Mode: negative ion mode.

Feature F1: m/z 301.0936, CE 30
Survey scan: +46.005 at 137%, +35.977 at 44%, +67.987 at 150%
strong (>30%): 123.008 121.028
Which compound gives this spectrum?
Tentative composition C13H17O8-. Another ion of the same compound would help confirm this. Confidence 0.81. RT 56 s.

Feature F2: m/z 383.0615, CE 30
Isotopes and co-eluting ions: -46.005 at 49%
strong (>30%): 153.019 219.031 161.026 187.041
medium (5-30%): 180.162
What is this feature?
Tentative composition C14H16NaO11-. Another ion of the same compound would help confirm this. Confidence 0.58. RT 99 s.
Assigned peaks: 219.031 = C11H7O5-; 153.019 = C7H5O4-

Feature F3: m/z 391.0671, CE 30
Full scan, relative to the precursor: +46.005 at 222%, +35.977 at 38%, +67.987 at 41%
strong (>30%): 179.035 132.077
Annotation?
C16H16NaO10-; most likely C16H18O10 as [M+Na-2H]-. No structure assigned. Another ion of the same compound would help confirm this. Confidence 0.77. RT 131 s.
Assigned peaks: 179.035 = C9H7O4-

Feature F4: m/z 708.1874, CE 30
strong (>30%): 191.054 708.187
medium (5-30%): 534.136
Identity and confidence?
Tentative composition C32H35O18-. The selected precursor is its M+1 isotope peak. RT 138 s.

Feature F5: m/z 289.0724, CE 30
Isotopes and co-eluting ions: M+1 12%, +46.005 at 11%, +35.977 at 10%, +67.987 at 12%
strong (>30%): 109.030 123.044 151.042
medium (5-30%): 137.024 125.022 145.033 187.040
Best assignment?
The ion is C15H13O6-. This scan alone may not settle the call. Confidence 0.97. RT 204 s.
Assigned peaks: 187.040 = C11H7O3-; 137.024 = C7H5O3-; 123.044 = C7H7O2-; 109.030 = C6H5O2-

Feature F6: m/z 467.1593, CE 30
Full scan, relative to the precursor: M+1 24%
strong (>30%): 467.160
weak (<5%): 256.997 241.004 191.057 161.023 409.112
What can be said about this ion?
Tentative composition C19H31O11S-. This scan alone may not settle the call. RT 219 s.

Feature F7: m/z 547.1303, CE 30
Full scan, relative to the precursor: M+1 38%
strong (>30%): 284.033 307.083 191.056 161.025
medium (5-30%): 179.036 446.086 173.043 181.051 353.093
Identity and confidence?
Likely multiply charged ion. Another ion of the same compound would help confirm this. Confidence 0.90. RT 224 s.

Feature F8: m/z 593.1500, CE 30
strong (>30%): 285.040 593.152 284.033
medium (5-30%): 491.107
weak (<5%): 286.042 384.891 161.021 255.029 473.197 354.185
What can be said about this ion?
[M-H]- of C27H30O15; a weak lead is Veronicastroside, CC1OC(OC2C(Oc3cc(O)c4c(=O)cc(-c5ccc(O)c(O)c5)oc4c3)OC(CO)C(O)C2O)C(O)C(O)C1O or something close to it. Confidence 0.58. RT 240 s.
Possible structures for C27H30O15 [M-H]- (probability): 0.58 Veronicastroside, CC1OC(OC2C(Oc3cc(O)c4c(=O)cc(-c5ccc(O)c(O)c5)oc4c3)OC(CO)C(O)C2O)C(O)C(O)C1O; 0.42 none of these
Assigned peaks: 593.152 = precursor; 285.040 = C15H9O6-; 284.033 = C15H8O6-•

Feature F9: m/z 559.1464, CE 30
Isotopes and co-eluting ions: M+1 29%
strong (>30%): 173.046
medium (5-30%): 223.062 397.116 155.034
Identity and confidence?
Likely 5-O-caffeoyl-4-O-sinapoylquinic acid, COc1cc(C=CC(=O)OC2C(O)CC(O)(C(=O)O)CC2OC(=O)C=Cc2ccc(O)c(O)c2)cc(OC)c1O or a close isomer (C27H28O13, [M-H]-). Class: Organooxygen compounds. Confidence 0.72. RT 240 s.
Possible structures for C27H28O13 [M-H]- (probability): 0.49 5-O-caffeoyl-4-O-sinapoylquinic acid, COc1cc(C=CC(=O)OC2C(O)CC(O)(C(=O)O)CC2OC(=O)C=Cc2ccc(O)c(O)c2)cc(OC)c1O; 0.51 none of these
Assigned peaks: 223.062 = C11H11O5-; 173.046 = C7H9O5-

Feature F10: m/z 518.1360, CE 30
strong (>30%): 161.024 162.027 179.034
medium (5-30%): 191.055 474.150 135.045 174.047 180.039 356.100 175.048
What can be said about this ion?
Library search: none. Formula: undetermined. RT 241 s.

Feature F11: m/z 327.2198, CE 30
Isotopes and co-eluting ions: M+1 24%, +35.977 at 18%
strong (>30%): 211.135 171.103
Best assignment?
The ion is C18H31O5-. This scan alone may not settle the call. RT 269 s.

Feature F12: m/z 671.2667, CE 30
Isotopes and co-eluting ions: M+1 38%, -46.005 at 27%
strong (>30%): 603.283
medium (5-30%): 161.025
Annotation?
Tentative composition C33H44NaO13-. Another ion of the same compound would help confirm this. Confidence 0.55. RT 287 s.
Assigned peaks: 603.283 = C32H43O11- (loss of CHNaO2); 161.025 = C9H5O3-

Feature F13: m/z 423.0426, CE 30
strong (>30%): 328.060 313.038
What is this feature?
C18H15O10S-; most likely C18H16O10S as [M-H]-. No structure assigned. Class: Flavonoids. Confidence 0.98. RT 304 s.
Possible structures for C18H16O10S [M-H]- (probability): 0.06 Mikanin 3-O-sulfate, COc1ccc(-c2oc3cc(OC)c(OC)c(O)c3c(=O)c2OS(=O)(=O)O)cc1; 0.04 Quercetin 7,3',4'-trimethyl ether 3-sulfate, COc1cc(O)c2c(=O)c(OS(=O)(=O)O)c(-c3ccc(OC)c(OC)c3)oc2c1; 0.04 COc1ccc(-c2oc3cc(OS(=O)(=O)O)c(OC)c(O)c3c(=O)c2OC)cc1 (in silico); 0.86 none of these
Assigned peaks: 328.060 = C17H12O7-•

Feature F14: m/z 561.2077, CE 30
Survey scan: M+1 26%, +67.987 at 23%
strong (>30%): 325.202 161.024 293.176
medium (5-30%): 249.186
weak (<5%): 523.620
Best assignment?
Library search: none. Tentative formulas, best first: C20H38N2O14P-, score 0.20. RT 315 s.

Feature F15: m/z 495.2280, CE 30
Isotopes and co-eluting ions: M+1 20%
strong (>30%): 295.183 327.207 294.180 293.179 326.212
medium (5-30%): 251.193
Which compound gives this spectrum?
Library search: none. Tentative formulas, best first: C24H36N2O7P-, score 0.12. RT 316 s.

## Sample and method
Source: Ipomoea batatas
Instrument: Shimadzu LCMS-9030
Study design: Leaf metabolite profiles of four sweet potato cultivars grown in a randomized block trial in South Africa were compared by untargeted LC-MS. The aim was to find biochemical differences between cultivars.
Material: leaves
Method: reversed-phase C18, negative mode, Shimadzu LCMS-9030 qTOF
Extract: 80% methanol
Strain: Bellevue
This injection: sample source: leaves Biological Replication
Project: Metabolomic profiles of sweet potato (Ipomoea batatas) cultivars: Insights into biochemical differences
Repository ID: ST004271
